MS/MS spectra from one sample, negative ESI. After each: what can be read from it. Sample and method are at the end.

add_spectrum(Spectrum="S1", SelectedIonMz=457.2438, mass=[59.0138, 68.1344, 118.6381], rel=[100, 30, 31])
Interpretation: The ion is C23H37O9-. This ion alone may not settle the call. Confidence 0.94. The spectrum may be mixed. Elutes at 6.4 min. CE 30.
Fragment ions: 59.0138 = C2H3O2-

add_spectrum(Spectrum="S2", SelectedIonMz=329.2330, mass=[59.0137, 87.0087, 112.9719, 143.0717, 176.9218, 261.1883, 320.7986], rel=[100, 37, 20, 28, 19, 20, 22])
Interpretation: Tentative composition C18H33O5-. Confidence 0.57. The spectrum may be mixed. Elutes at 6.4 min. CE 30.
Fragment ions: 143.0717 = C7H11O3- | 87.0087 = C3H3O3- | 59.0137 = C2H3O2-

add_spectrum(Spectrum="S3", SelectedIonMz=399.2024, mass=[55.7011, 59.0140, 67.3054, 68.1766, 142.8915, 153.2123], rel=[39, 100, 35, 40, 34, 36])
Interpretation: Tentative composition C20H31O8-. This scan alone may not settle the call. Some main peaks are unassigned, so the spectrum may be mixed. The spectrum may be mixed. Elutes at 6.4 min. CE 30.

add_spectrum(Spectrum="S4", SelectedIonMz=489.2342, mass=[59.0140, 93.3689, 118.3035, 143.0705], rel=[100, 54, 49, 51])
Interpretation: Tentative composition C23H37O11-. This scan alone may not settle the call. Confidence 0.71. The spectrum may be mixed. Elutes at 6.4 min. CE 30.
Fragment ions: 143.0705 = C7H11O3- | 59.0140 = C2H3O2-

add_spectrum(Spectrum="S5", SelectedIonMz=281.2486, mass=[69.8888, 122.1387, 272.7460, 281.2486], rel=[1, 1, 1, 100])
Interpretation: Tentative composition C18H33O2-. This scan alone may not settle the call. Elutes at 6.4 min. CE 30.

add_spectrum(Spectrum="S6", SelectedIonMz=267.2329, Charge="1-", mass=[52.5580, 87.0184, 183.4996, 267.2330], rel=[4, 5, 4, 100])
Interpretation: The ion is C17H31O2-. This scan alone may not settle the call. Elutes at 6.4 min. CE 30.

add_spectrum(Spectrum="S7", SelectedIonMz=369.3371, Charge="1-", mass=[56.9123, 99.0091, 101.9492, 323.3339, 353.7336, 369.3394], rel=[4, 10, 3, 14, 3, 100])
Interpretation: Tentative composition C23H45O3-. This scan alone may not settle the call. Elutes at 6.4 min. CE 30.

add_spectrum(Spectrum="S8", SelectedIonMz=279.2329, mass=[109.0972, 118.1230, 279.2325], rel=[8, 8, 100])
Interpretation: Tentative composition C18H31O2-. May be an in-source fragment. Elutes at 6.4 min. CE 30.

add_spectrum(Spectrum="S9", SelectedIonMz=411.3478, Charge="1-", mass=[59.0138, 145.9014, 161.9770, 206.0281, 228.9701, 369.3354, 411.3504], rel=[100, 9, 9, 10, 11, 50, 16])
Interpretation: The ion is C25H47O4-. This scan alone may not settle the call. Confidence 0.94. Elutes at 6.4 min. CE 30.
Fragment ions: 411.3504 = precursor | 59.0138 = C2H3O2-

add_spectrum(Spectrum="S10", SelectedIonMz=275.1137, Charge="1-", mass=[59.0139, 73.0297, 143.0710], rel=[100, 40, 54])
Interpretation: Tentative composition C12H19O7-. Confidence 0.86. The spectrum may be mixed. Elutes at 6.4 min. CE 30.
Fragment ions: 143.0710 = C7H11O3- | 73.0297 = C3H5O2- | 59.0139 = C2H3O2-

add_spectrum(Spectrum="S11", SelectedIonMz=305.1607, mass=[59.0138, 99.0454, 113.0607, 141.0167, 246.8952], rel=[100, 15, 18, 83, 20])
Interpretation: Tentative composition C14H25O7-. This scan alone may not settle the call. Confidence 0.89. The spectrum may be mixed. Elutes at 6.4 min. CE 30.
Fragment ions: 113.0607 = C6H9O2- | 99.0454 = C5H7O2- | 59.0138 = C2H3O2-

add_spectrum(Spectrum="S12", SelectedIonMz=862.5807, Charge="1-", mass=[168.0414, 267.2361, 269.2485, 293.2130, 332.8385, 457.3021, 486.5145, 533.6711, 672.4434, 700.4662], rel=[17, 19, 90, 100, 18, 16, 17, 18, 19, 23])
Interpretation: A weak lead: PS 37:1, C43H82NO10P, [M+CH3COO]-. Confidence 0.55. Elutes at 6.4 min. CE 30.
Fragment ions: 293.2130 = C18H29O3- | 269.2485 = C17H33O2-

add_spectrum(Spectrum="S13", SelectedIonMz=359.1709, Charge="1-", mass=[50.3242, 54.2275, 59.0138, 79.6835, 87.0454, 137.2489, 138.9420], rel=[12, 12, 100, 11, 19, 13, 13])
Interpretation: Tentative composition C17H27O8-. Confidence 0.89. Elutes at 6.4 min. CE 30.
Fragment ions: 87.0454 = C4H7O2- | 59.0138 = C2H3O2-

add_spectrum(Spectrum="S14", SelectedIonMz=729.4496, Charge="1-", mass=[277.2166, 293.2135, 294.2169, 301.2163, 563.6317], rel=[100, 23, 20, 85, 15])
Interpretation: Tentative composition C42H66O8P-. This scan alone may not settle the call. Elutes at 6.4 min. CE 30.

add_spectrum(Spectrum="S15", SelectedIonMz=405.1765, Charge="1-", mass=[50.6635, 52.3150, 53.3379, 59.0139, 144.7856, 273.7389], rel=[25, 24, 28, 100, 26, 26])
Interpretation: The ion is C18H29O10-. This scan alone may not settle the call. Some main peaks are unassigned, so the spectrum may be mixed. The spectrum may be mixed. Elutes at 6.4 min. CE 30.

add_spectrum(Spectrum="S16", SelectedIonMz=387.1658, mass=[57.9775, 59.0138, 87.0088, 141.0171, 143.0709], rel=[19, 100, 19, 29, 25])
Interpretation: Tentative composition C18H27O9-. Confidence 0.57. The spectrum may be mixed. Elutes at 6.4 min. CE 30.
Fragment ions: 143.0709 = C7H11O3- | 87.0088 = C3H3O3- | 59.0138 = C2H3O2-

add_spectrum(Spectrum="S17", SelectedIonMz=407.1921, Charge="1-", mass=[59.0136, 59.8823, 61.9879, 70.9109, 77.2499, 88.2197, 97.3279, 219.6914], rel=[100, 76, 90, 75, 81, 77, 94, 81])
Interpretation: Tentative composition C18H31O10-. This scan alone may not settle the call. Some main peaks are unassigned, so the spectrum may be mixed. Elutes at 6.4 min. CE 30.

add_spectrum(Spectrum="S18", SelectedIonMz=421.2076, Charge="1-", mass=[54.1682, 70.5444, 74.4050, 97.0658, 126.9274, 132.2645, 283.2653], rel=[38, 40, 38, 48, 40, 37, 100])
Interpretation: Tentative composition C19H33O10-. This scan alone may not settle the call. Some main peaks are unassigned, so the spectrum may be mixed. The spectrum may be mixed. Elutes at 6.4 min. CE 30.

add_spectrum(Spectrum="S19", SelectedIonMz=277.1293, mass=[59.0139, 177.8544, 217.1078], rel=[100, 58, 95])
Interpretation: Tentative composition C12H21O7-. Confidence 0.82. The spectrum may be mixed. Elutes at 6.4 min. CE 30.
Fragment ions: 217.1078 = C10H17O5- (C2H4O2 lost) | 59.0139 = C2H3O2-

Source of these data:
Organism or sample type: Caenorhabditis elegans
Instrument: Thermo Orbitrap ID-X Tribrid
This injection: medium: NGM plates with OP50, 51 mM NaCl; genotype: osm-8(dr170) ptr-23(dr180) double mutant; material: whole worms (day 1 adults); method: negative mode lipidomics, C18; time: day 1 adult; sample source: C.Elegans tissue
Dataset: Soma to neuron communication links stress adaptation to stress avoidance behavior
